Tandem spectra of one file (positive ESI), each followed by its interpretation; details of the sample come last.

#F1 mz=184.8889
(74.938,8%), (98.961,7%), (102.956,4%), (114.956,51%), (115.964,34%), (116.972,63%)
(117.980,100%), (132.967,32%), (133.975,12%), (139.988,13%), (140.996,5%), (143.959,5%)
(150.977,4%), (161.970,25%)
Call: Likely inorganic or metal-containing ion. Confidence 0.80. tR 8.2 min.

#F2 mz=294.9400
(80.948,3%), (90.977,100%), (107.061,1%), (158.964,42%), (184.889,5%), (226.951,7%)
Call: Likely inorganic or metal-containing ion. Confidence 0.80. tR 8.2 min.

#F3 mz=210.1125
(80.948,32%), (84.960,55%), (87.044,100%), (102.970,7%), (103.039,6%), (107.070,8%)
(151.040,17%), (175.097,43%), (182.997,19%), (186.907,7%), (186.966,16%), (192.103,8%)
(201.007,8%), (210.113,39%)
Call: Composition C11H16NO3+; not identified further. Some main peaks are unassigned, so the spectrum may be mixed. tR 9.0 min.

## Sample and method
Source given for the study: environmental samples
MS platform: Q Exactive
Preparation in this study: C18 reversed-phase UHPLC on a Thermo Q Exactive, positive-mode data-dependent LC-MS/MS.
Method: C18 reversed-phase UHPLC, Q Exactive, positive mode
Study: EMP 500 Metabolomics
